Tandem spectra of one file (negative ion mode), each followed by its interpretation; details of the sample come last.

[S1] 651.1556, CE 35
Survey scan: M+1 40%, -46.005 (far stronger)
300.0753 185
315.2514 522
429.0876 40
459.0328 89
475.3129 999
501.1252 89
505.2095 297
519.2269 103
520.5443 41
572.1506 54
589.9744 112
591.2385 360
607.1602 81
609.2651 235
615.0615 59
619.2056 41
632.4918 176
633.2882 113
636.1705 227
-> Ion formula probably C29H31O17-. Much of the strong signal is not assigned to this ion. Retention time: 2886 s.

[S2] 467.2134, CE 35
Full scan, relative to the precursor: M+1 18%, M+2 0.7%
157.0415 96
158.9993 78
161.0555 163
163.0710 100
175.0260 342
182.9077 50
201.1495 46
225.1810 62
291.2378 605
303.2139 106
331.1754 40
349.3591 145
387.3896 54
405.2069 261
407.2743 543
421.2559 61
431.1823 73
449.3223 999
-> Composition C20H35O12-; not identified further. A better scan would help confirm this. Much of the strong signal is not assigned to this ion. Retention time: 2887 s.

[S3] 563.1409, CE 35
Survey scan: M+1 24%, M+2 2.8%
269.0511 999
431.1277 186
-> C26H27O14-; most likely C26H28O14 as [M-H]-. No structure assigned. A better scan would help confirm this. (p = 0.77). Retention time: 2890 s.
Possible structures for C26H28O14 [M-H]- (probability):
- Apiin, O=c1cc(-c2ccc(O)cc2)oc2cc(OC3OC(CO)C(O)C(O)C3OC3OCC(O)(CO)C3O)cc(O)c12 0.25
- O=c1cc(-c2ccc(O)cc2)oc2cc(OC3OC(CO)C(OC4OCC(O)(CO)C4O)C(O)C3O)cc(O)c12 0.03
- O=c1cc(-c2ccc(OC3OC(CO)C(OC4OC(CO)C(O)C4O)C(O)C3O)cc2)oc2cc(O)cc(O)c12 0.03
- other 0.69
Peak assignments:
- 269.0511: C8H13O10-

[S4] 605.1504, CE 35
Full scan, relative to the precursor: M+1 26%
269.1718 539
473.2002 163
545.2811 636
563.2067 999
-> Ion formula probably C28H29O15-. A better scan would help confirm this. Much of the strong signal is not assigned to this ion. Retention time: 2896 s.

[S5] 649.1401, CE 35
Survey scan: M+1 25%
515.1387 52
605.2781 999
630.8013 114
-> Ion formula probably C29H29O17-. A better scan would help confirm this. Much of the strong signal is not assigned to this ion. Retention time: 2899 s.

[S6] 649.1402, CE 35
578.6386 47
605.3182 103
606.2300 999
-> Ion formula probably C29H29O17-. A better scan would help confirm this. Much of the strong signal is not assigned to this ion. Retention time: 2902 s.

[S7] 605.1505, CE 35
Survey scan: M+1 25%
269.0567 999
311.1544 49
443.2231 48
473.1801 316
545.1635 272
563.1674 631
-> Composition C28H29O15-; not identified further. A better scan would help confirm this. Much of the strong signal is not assigned to this ion. Retention time: 2927 s.

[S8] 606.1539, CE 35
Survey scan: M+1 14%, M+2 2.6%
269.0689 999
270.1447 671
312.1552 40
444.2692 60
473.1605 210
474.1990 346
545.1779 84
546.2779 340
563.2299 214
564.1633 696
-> Composition C28H29O15-; not identified further. What was isolated is the M+1 isotope of that ion. Retention time: 2927 s.

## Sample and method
Listed for the study as a whole: Petroselinum crispum, blank sample
Mass spectrometer: LTQ-FT (Thermo Fisher Scientific)
Run details: treatment: greenhouse grown, 34S labeled; cultivar: Paramount; tissue: shoot
Title: LC-MS analysis of parsley
